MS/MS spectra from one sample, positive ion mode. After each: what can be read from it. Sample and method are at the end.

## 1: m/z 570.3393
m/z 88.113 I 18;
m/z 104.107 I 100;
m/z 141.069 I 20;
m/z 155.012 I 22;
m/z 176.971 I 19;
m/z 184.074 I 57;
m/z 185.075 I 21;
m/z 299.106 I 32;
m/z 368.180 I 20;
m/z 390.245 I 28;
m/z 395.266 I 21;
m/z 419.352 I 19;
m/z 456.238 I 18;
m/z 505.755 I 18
Small ions: 104.107 C5H14NO+, 88.113 C5H14N+. Formula: undetermined. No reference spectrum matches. RT 11.0 min.

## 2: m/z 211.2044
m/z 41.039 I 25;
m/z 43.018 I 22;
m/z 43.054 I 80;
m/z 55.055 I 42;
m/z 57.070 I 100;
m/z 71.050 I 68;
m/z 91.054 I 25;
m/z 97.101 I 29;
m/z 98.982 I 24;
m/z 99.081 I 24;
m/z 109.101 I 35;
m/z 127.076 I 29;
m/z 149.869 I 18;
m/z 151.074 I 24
Best ion formula, uncertain: C14H27O+. The call may need more than this one scan. RT 10.8 min.
Peak formulas, by exact mass: m/z 41.039 C3H5+; m/z 43.018 C2H3O+; m/z 43.054 C3H7+; m/z 55.055 C4H7+; m/z 57.070 C4H9+; m/z 71.050 C4H7O+; m/z 97.101 C7H13+; m/z 99.081 C6H11O+; m/z 109.101 C8H13+

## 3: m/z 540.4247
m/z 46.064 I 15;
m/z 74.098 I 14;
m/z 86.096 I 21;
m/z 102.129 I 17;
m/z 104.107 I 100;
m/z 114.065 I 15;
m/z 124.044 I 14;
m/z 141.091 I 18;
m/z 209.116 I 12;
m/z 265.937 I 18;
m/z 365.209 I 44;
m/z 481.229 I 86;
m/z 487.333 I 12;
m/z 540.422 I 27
Small ions: 104.107 C5H14NO+, 86.096 C5H12N+, 46.064 C2H8N+. Formula: undetermined. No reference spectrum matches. RT 10.9 min.

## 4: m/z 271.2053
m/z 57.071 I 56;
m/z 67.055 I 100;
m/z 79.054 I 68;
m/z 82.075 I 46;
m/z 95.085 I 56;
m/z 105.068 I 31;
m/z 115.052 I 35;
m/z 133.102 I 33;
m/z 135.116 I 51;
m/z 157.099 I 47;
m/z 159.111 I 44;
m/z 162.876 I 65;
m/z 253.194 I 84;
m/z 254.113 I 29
Best ion formula, uncertain: C19H27O+. RT 10.8 min.

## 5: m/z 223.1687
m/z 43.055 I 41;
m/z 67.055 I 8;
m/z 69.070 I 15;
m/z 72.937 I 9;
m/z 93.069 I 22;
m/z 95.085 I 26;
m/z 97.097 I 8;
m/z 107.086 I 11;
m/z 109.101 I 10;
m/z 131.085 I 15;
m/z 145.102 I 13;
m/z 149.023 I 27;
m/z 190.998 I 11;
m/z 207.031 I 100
Composition C14H23O2+; not identified further. Much of the strong signal is not assigned to this ion. RT 10.8 min.

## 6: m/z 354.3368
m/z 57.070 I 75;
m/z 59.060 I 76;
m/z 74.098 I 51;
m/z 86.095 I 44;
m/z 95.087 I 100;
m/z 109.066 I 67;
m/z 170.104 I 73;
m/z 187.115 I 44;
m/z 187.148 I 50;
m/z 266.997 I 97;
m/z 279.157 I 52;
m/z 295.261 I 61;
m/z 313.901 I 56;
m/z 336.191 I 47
Best ion formula, uncertain: C22H44NO2+. Much of the strong signal is not assigned to this ion. RT 11.0 min.

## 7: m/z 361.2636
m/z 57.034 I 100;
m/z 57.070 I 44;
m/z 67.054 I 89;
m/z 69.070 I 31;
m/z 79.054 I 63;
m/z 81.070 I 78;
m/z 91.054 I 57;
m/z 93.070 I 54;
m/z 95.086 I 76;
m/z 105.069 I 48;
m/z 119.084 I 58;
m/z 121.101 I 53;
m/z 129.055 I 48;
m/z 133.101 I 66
Small ions: 133.101 C10H13+, 121.101 C9H13+, 105.069 C8H9+, 95.086 C7H11+, 93.070 C7H9+, 91.054 C7H7+, 81.070 C6H9+, 79.054 C6H7+, 69.070 C5H9+, 67.054 C5H7+, 57.070 C4H9+, 57.034 C3H5O+. Formula: undetermined. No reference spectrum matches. RT 11.0 min.

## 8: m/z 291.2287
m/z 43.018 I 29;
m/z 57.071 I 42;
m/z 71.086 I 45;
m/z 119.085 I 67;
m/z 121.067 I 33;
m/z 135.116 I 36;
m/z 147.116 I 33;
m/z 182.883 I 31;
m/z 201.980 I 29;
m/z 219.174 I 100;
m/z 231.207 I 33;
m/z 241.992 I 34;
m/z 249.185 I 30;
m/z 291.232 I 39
Mass differences fit C2H4O2 to 231.207. Small ions: 71.086 C5H11+, 57.071 C4H9+, 43.018 C2H3O+. Formula: undetermined. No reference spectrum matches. RT 11.0 min.

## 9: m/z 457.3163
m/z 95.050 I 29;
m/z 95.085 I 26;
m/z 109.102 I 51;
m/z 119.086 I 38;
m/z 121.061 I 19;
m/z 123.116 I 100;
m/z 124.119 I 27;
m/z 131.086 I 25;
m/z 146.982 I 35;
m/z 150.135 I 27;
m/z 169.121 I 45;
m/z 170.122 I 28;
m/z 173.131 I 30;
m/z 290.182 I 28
Best ion formula, uncertain: C25H45O7+. RT 11.0 min.
Peak formulas, by exact mass: m/z 95.050 C6H7O+; m/z 95.085 C7H11+; m/z 109.102 C8H13+; m/z 119.086 C9H11+; m/z 123.116 C9H15+; m/z 131.086 C10H11+; m/z 169.121 C10H17O2+; m/z 173.131 C13H17+

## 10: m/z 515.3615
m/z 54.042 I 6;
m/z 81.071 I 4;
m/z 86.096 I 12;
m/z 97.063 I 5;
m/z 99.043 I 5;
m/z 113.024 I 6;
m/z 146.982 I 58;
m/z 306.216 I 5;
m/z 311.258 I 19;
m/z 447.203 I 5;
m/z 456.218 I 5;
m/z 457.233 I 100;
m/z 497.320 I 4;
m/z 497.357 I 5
Small ions: 113.024 C5H5O3+, 86.096 C5H12N+. Formula: undetermined. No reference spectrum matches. RT 10.9 min.

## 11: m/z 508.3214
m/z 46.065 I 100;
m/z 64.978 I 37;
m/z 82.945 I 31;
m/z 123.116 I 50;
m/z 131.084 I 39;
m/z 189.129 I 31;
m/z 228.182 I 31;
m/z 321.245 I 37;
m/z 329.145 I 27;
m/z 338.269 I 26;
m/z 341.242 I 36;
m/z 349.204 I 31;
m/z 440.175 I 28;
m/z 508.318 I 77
Small ions: 46.065 C2H8N+. Formula: undetermined. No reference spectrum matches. RT 10.9 min.

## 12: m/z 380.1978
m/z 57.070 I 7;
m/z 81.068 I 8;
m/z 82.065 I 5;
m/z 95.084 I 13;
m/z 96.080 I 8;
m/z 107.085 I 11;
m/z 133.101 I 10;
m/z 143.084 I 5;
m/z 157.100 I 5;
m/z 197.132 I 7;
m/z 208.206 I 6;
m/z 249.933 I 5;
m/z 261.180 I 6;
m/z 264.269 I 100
Small ions: 133.101 C10H13+, 107.085 C8H11+, 82.065 C5H8N+, 57.070 C4H9+. Formula: undetermined. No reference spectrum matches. RT 11.0 min.

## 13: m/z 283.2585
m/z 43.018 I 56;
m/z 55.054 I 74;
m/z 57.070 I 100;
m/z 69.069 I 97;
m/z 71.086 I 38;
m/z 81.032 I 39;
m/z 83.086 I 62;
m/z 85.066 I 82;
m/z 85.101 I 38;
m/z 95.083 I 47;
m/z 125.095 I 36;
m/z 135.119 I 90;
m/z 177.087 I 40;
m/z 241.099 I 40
Small ions: 83.086 C6H11+, 71.086 C5H11+, 69.069 C5H9+, 57.070 C4H9+, 55.054 C4H7+, 43.018 C2H3O+. Formula: undetermined. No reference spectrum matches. RT 10.9 min.

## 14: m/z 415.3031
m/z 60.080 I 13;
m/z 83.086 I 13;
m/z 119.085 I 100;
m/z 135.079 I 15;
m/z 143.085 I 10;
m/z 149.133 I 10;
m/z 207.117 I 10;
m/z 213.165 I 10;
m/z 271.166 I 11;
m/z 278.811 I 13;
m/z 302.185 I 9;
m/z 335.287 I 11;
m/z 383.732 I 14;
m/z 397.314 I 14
Small ions: 149.133 C11H17+, 119.085 C9H11+, 83.086 C6H11+, 60.080 C3H10N+. Formula: undetermined. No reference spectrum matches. RT 11.1 min.

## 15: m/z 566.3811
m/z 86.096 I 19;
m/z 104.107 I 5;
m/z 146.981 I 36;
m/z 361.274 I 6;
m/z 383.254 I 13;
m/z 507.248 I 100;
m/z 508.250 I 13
Small ions: 104.107 C5H14NO+, 86.096 C5H12N+. Formula: undetermined. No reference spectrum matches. RT 11.1 min.

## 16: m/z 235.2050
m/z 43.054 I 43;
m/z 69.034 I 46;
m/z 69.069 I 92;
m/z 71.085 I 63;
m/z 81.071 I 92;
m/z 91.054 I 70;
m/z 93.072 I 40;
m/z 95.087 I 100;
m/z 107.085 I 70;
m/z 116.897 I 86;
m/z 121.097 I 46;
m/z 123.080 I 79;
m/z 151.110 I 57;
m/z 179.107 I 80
Composition C16H27O+; not identified further. RT 10.8 min.

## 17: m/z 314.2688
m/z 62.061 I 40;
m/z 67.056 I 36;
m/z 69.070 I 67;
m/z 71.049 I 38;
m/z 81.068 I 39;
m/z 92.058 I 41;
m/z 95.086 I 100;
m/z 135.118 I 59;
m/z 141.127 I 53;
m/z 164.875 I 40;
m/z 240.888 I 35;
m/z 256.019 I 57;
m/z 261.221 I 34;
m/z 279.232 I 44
Composition C18H36NO3+; not identified further. Much of the strong signal is not assigned to this ion. RT 10.9 min.

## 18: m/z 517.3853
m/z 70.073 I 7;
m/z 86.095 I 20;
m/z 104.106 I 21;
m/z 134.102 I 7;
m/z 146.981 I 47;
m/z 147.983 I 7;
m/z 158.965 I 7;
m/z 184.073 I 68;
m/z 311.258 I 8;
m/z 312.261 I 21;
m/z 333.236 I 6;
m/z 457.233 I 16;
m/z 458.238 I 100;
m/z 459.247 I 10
Small ions: 104.106 C5H14NO+, 86.095 C5H12N+. Formula: undetermined. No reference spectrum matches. RT 10.9 min.

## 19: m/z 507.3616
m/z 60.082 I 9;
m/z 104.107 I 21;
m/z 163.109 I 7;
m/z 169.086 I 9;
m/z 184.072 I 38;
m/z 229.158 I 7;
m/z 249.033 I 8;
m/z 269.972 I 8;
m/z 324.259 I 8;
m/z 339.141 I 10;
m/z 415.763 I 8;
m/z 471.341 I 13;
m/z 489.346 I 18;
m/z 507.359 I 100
Mass differences fit 2 H2O to 471.341. Small ions: 104.107 C5H14NO+. Formula: undetermined. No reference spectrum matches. RT 11.0 min.

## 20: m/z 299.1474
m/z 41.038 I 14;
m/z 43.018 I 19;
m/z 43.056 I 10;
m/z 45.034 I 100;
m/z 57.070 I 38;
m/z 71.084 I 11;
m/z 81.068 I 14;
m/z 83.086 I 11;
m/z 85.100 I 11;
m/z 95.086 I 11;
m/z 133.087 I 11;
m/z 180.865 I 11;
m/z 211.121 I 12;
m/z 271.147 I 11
Small ions: 95.086 C7H11+, 85.100 C6H13+, 83.086 C6H11+, 71.084 C5H11+, 57.070 C4H9+, 45.034 C2H5O+, 43.018 C2H3O+, 41.038 C3H5+. Candidate ion formulas, none certain: C15H23O6+ (score 0.20, explains 66%). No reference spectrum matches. RT 10.7 min.

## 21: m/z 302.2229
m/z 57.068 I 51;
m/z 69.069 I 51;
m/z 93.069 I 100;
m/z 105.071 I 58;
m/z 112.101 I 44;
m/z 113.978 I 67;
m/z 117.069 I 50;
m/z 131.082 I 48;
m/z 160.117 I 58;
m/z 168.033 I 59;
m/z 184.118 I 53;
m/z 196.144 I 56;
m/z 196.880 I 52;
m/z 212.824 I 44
Small ions: 105.071 C8H9+, 69.069 C5H9+. Formula: undetermined. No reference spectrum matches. RT 11.1 min.

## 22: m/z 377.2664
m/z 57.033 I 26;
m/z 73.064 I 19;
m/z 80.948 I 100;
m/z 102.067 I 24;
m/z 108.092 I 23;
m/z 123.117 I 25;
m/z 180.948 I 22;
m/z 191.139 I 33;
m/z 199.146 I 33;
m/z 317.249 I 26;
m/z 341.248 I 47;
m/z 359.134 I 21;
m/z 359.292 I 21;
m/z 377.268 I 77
Small ions: 123.117 C9H15+, 57.033 C3H5O+. Formula: undetermined. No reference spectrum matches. RT 10.7 min.

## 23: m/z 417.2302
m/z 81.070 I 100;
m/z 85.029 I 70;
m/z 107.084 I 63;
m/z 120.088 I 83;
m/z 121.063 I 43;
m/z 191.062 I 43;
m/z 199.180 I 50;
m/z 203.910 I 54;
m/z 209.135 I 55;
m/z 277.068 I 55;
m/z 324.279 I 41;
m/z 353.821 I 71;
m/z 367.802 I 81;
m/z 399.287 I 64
Small ions: 85.029 C4H5O2+, 81.070 C6H9+. Formula: undetermined. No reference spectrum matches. RT 10.7 min.

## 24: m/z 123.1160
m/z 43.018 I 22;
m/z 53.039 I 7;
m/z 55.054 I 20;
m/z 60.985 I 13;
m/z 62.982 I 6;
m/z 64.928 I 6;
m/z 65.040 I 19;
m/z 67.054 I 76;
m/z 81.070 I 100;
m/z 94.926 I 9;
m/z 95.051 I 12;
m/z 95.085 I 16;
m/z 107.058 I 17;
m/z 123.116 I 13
Best ion formula, uncertain: C9H15+. The call may need more than this one scan. RT 10.7 min.
Peak formulas, by exact mass: m/z 53.039 C4H5+; m/z 55.054 C4H7+; m/z 67.054 C5H7+; m/z 81.070 C6H9+; m/z 95.085 C7H11+; m/z 123.116 C9H15+ precursor

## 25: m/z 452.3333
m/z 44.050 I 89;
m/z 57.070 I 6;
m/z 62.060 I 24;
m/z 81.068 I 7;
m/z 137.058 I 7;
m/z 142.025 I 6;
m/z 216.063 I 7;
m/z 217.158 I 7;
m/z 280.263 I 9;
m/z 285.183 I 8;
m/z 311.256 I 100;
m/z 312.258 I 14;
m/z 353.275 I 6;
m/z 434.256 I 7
Small ions: 62.060 C2H8NO+, 57.070 C4H9+, 44.050 C2H6N+. Formula: undetermined. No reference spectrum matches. RT 11.0 min.

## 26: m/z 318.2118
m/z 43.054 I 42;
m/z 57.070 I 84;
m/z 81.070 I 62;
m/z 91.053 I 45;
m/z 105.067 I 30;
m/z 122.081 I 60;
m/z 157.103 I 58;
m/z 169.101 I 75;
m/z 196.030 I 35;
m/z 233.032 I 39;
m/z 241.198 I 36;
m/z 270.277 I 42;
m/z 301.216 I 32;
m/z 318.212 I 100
Small ions: 122.081 C4H12NO3+, 81.070 C6H9+, 57.070 C4H9+, 43.054 C3H7+. Candidate ion formulas, none certain: C16H32NO3S+ (score 0.18, explains 56%). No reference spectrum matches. RT 10.8 min.

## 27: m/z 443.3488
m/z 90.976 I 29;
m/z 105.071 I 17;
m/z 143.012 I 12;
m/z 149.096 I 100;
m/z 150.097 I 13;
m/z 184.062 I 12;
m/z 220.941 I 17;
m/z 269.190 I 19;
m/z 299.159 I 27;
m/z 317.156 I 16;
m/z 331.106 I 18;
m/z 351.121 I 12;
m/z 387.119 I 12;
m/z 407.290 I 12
Small ions: 105.071 C8H9+. Formula: undetermined. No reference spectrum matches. RT 10.7 min.

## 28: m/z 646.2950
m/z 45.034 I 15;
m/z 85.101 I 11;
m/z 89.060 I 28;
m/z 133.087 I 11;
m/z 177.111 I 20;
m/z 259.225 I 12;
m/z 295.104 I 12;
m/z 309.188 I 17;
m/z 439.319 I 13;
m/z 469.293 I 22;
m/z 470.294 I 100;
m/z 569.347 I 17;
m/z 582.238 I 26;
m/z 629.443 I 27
Small ions: 89.060 C4H9O2+, 85.101 C6H13+, 45.034 C2H5O+. Formula: undetermined. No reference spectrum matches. RT 10.7 min.

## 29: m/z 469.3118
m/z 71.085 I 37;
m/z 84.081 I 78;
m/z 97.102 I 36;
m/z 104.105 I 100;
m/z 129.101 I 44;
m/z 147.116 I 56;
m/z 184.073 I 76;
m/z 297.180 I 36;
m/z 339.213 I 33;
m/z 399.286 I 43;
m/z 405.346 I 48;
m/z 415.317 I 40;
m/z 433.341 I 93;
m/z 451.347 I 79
Small ions: 97.102 C7H13+, 84.081 C5H10N+, 71.085 C5H11+. Formula: undetermined. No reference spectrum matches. RT 10.8 min.

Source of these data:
Organism or sample type: Homo sapiens
Instrument: 6545 Q-TOF LC/MS
Dose: 5 uL injection
Method: reversed-phase LC
Title: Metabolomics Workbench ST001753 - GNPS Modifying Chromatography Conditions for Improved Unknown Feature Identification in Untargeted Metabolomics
